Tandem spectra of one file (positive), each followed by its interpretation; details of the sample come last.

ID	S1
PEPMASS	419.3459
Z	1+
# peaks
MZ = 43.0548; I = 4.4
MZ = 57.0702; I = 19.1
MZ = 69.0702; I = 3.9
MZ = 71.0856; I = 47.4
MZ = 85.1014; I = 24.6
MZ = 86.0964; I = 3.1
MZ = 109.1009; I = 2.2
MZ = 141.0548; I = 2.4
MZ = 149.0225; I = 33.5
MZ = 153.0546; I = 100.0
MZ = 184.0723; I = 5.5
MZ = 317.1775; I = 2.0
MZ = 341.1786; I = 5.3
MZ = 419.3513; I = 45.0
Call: Small ions: 153.0546 C8H9O3+, 85.1014 C6H13+, 71.0856 C5H11+, 57.0702 C4H9+.

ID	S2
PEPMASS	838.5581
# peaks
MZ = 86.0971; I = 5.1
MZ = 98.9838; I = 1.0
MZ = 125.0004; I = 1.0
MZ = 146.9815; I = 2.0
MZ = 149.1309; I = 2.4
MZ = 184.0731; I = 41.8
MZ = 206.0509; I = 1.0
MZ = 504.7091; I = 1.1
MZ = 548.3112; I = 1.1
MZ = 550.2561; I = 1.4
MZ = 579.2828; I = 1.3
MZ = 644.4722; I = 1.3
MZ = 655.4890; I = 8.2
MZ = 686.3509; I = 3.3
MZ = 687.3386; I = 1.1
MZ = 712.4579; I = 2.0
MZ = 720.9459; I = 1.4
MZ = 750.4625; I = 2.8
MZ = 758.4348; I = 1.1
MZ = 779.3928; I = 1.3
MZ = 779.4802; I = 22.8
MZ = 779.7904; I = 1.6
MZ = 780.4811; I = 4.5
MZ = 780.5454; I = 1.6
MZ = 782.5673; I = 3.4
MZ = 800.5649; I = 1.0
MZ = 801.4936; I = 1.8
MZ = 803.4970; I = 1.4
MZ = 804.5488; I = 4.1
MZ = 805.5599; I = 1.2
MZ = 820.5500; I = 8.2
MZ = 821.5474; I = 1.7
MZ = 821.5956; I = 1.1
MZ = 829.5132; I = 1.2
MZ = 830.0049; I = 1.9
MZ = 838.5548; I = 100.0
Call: C46H81NO10P+; most likely C46H80NO10P as [M+H]+. No structure assigned. Likely class: Glycerophospholipids. Estimated probability 0.79.
Peaks: 86.0971 C5H12N+; 184.0731 C5H15NO4P+; 782.5673 C44H81NO8P+ (C2O2 lost); 820.5500 C46H79NO9P+ (H2O lost); 838.5548 precursor

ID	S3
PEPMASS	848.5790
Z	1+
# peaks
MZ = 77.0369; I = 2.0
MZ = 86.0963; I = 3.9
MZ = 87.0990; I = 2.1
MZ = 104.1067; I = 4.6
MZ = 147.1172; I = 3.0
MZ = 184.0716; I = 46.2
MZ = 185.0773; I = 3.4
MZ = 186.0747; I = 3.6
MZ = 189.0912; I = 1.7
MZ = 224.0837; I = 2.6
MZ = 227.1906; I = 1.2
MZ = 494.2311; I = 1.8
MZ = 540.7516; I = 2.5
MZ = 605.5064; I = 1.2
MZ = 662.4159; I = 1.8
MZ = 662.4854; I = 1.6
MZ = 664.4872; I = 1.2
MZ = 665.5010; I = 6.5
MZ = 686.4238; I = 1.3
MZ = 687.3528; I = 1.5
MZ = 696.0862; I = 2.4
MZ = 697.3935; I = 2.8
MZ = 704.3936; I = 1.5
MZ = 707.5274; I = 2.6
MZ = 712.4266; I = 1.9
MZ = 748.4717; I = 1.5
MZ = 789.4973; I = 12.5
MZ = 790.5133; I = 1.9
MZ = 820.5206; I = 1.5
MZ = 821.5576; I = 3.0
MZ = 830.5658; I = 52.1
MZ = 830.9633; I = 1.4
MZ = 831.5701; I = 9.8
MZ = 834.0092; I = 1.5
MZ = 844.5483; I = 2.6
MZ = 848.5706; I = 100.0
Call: Mass differences fit H2O to 830.5658. Small ions: 104.1067 C5H14NO+, 86.0963 C5H12N+.

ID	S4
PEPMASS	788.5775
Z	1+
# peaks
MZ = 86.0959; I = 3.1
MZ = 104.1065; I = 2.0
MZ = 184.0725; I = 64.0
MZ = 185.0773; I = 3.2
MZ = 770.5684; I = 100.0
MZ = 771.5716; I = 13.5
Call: C43H83NO9P+; most likely C43H82NO9P as [M+H]+. No structure assigned. Likely class: Glycerophospholipids. Estimated probability 0.80.
Peaks: 184.0725 C5H15NO4P+; 770.5684 C43H81NO8P+ (H2O lost)

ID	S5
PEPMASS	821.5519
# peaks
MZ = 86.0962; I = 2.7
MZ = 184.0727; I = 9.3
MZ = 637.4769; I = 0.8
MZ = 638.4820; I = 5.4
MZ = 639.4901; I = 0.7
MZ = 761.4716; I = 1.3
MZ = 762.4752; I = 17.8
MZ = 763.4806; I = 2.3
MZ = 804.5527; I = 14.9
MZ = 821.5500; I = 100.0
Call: Mass differences fit C3H9N to 762.4752. Small ions: 86.0962 C5H12N+.

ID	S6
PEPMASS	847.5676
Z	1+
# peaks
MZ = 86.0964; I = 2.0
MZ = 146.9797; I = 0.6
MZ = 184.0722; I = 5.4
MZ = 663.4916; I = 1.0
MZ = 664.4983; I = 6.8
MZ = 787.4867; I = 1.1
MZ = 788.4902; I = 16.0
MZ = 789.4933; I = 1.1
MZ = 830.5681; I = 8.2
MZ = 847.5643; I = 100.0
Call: Mass differences fit C3H9N to 788.4902. Small ions: 86.0964 C5H12N+.

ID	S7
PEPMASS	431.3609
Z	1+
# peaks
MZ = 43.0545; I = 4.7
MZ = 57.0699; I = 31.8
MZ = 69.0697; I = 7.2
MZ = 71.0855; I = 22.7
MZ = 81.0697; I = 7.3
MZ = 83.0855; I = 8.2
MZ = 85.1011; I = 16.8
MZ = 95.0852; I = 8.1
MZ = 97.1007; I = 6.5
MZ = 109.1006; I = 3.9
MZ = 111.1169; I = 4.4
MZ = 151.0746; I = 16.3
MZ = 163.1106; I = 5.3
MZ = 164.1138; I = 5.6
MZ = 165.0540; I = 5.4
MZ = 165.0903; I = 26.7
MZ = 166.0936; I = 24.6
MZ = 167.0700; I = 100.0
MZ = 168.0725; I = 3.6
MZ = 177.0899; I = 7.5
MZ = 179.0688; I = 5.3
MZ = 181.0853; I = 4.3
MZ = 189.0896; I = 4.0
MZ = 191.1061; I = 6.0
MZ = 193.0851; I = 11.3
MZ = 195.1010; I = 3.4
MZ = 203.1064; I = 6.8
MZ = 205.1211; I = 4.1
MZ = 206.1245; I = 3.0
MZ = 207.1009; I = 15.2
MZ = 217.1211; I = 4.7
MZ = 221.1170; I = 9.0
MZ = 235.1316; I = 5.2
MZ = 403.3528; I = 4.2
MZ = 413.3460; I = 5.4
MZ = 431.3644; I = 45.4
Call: Small ions: 97.1007 C7H13+, 95.0852 C7H11+, 85.1011 C6H13+, 83.0855 C6H11+, 81.0697 C6H9+, 71.0855 C5H11+, 69.0697 C5H9+, 57.0699 C4H9+.

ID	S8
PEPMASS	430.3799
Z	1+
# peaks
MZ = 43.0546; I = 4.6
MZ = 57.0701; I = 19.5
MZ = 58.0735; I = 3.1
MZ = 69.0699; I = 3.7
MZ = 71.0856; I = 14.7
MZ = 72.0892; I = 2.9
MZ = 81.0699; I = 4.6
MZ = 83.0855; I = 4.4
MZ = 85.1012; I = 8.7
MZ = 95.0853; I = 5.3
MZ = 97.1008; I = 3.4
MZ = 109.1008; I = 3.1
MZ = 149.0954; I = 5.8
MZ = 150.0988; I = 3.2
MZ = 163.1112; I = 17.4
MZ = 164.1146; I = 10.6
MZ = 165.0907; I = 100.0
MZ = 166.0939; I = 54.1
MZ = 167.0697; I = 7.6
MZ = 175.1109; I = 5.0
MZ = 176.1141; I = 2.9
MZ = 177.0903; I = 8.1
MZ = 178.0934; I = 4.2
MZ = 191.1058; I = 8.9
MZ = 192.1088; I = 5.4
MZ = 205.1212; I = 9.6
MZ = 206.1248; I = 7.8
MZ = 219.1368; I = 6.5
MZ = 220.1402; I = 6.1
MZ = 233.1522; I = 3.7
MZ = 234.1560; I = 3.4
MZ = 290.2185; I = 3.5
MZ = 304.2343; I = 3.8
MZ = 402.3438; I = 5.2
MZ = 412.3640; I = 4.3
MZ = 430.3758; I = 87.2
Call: Small ions: 163.1112 C11H15O+, 95.0853 C7H11+, 85.1012 C6H13+, 71.0856 C5H11+, 57.0701 C4H9+.

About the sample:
Source: Homo sapiens
Mass spectrometer: 6545 Q-TOF LC/MS
Study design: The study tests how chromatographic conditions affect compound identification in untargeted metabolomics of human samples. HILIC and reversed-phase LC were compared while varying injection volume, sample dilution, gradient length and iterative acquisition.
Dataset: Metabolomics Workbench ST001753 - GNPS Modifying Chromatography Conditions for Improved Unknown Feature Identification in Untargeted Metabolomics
